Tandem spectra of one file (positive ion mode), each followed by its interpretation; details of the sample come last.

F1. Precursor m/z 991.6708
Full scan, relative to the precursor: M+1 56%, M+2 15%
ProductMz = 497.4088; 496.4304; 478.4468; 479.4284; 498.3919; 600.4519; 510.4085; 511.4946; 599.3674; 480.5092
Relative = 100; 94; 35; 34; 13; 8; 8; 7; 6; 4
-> Tentatively the lipid LPC 16:0 (C24H50NO7P, [2M+H]+). Another ion of the same compound would help confirm this. RT = 5371 s Collision energy 35.
Peak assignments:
  m/z 600.4519 C30H68NO6P2+
  m/z 599.3674 C27H56N2O10P+
  m/z 498.3919 C25H57NO6P+

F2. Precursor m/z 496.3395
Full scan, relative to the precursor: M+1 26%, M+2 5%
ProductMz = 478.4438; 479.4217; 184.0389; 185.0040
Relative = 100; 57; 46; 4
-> Tentative composition C24H51NO7P+. This scan alone may not settle the call. Much of the strong signal is not assigned to this ion. RT = 5375 s Collision energy 35.

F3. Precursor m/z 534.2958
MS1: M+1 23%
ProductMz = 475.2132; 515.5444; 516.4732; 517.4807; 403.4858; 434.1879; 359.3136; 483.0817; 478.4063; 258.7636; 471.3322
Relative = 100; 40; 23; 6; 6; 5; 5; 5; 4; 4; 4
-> Tentative composition C24H50KNO7P+. Another ion of the same compound would help confirm this. RT = 5375 s Collision energy 35.

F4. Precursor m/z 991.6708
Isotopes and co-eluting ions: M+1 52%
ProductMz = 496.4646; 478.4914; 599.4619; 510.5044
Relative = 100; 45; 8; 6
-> Tentative composition C48H101N2O14P2+. Another ion of the same compound would help confirm this. RT = 5379 s Collision energy 35.
Peak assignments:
  m/z 599.4619 C33H63N2O7+
  m/z 510.5044 C36H64N+

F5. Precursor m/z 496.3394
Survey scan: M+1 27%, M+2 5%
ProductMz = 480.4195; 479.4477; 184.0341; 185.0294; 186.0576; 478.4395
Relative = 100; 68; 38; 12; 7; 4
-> Tentative composition C24H51NO7P+. This scan alone may not settle the call. Much of the strong signal is not assigned to this ion. RT = 5380 s Collision energy 35.

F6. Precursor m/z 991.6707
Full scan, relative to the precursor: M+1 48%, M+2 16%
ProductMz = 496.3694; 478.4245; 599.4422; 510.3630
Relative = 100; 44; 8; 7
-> Tentatively the lipid LPC 16:0 (C24H50NO7P, [2M+H]+). Another ion of the same compound would help confirm this. RT = 5385 s Collision energy 35.
Peak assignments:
  m/z 599.4422 C29H64N2O8P+
  m/z 478.4245 C30H56NO3+

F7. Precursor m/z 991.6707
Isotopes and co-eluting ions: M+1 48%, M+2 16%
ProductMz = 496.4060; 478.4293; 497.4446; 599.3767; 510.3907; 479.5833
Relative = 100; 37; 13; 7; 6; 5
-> Tentatively the lipid LPC 16:0 (C24H50NO7P, [2M+H]+). Another ion of the same compound would help confirm this. RT = 5385 s Collision energy 35.
Peak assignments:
  m/z 510.3907 C26H57NO6P+

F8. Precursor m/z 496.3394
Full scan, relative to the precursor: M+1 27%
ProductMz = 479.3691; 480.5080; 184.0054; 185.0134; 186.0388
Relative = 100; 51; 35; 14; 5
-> Tentative composition C24H51NO7P+. Much of the strong signal is not assigned to this ion. RT = 5386 s Collision energy 35.

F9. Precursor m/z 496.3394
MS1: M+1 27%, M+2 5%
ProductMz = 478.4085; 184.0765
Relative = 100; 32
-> Tentative composition C24H51NO7P+. Much of the strong signal is not assigned to this ion. RT = 5391 s Collision energy 35.

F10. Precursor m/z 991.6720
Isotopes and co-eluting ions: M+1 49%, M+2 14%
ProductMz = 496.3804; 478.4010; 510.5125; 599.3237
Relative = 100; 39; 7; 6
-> Tentatively the lipid LPC 16:0 (C24H50NO7P, [2M+H]+). Another ion of the same compound would help confirm this. RT = 5391 s Collision energy 35.
Peak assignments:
  m/z 478.4010 C26H57NO4P+

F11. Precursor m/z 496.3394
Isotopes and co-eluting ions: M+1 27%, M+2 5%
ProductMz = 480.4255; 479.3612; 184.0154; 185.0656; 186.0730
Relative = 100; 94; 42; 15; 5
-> Tentative composition C24H51NO7P+. Much of the strong signal is not assigned to this ion. RT = 5392 s Collision energy 35.

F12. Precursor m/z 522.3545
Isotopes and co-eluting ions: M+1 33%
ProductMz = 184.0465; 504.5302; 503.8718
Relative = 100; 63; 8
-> Tentative composition C26H53NO7P+. This scan alone may not settle the call. RT = 5392 s Collision energy 35.

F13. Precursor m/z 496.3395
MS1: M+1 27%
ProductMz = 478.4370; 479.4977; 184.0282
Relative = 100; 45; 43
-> Tentative composition C24H51NO7P+. Much of the strong signal is not assigned to this ion. RT = 5397 s Collision energy 35.

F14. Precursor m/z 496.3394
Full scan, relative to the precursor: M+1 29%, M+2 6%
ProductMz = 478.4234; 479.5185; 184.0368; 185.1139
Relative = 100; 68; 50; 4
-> Tentative composition C24H51NO7P+. Much of the strong signal is not assigned to this ion. RT = 5402 s Collision energy 35.

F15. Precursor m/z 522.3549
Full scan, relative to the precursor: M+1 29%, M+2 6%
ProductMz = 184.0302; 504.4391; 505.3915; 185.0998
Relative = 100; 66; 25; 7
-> Tentative composition C26H53NO7P+. Class: Glycerophospholipids. RT = 5402 s Collision energy 35.

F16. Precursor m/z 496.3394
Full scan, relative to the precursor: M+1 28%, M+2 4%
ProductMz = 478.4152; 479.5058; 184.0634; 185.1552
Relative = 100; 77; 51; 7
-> Tentative composition C24H51NO7P+. This scan alone may not settle the call. Much of the strong signal is not assigned to this ion. RT = 5407 s Collision energy 35.

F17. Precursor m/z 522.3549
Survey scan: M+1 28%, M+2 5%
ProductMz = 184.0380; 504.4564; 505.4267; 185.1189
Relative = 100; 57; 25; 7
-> Tentative composition C26H53NO7P+. This scan alone may not settle the call. RT = 5407 s Collision energy 35.

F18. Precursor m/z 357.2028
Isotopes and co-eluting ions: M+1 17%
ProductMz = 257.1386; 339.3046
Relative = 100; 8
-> Ranked ion formulas (unconfirmed): C15H34O7P+, score 0.12. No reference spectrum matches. RT = 5416 s Collision energy 35.

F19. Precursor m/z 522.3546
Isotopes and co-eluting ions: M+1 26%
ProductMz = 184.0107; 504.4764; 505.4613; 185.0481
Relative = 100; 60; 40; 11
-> Tentative composition C26H53NO7P+. This scan alone may not settle the call. Much of the strong signal is not assigned to this ion. RT = 5434 s Collision energy 35.

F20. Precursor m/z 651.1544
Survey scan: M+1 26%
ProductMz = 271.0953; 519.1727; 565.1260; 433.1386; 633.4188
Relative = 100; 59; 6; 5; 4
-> Ranked ion formulas (unconfirmed): C23H32N4O16P+, score 0.12. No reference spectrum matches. RT = 5438 s Collision energy 35.

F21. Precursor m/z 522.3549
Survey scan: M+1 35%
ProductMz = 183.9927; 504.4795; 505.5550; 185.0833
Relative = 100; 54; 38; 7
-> Tentative composition C26H53NO7P+. This scan alone may not settle the call. RT = 5439 s Collision energy 35.
Peak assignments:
  m/z 183.9927 C7H5O4P+•

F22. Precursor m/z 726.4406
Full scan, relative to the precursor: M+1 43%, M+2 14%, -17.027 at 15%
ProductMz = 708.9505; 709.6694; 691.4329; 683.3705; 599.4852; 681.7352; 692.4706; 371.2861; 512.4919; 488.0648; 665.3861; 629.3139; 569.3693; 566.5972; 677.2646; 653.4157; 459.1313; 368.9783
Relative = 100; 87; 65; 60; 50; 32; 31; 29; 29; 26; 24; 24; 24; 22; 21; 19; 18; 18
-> Tentative composition C38H64NO12+. Another ion of the same compound would help confirm this. Much of the strong signal is not assigned to this ion. RT = 5443 s Collision energy 35.

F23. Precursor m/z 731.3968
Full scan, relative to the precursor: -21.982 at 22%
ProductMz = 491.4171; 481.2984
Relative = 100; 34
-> Tentative composition C38H60NaO12+. This scan alone may not settle the call. Much of the strong signal is not assigned to this ion. RT = 5446 s Collision energy 35.

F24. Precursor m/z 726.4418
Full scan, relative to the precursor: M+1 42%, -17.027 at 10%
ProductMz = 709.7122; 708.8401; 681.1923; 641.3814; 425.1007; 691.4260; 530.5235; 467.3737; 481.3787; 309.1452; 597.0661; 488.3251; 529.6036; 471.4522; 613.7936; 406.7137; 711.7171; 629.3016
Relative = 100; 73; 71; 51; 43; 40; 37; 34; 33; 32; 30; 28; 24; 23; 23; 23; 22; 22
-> Tentative composition C38H64NO12+. Another ion of the same compound would help confirm this. Much of the strong signal is not assigned to this ion. RT = 5446 s Collision energy 35.

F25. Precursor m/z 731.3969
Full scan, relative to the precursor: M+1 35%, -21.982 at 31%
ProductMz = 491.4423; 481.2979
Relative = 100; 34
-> Tentative composition C38H60NaO12+. This scan alone may not settle the call. RT = 5448 s Collision energy 35.

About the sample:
Listed for the study as a whole: Petroselinum crispum, blank sample
Acquired on: LTQ-FT (Thermo Fisher Scientific)
Sample metadata: treatment: cultivation shelf grown, 34S labeled; organism: Petroselinum crispum; tissue: shoot; cultivar: Paramount
Data set: LC-MS analysis of parsley
Repository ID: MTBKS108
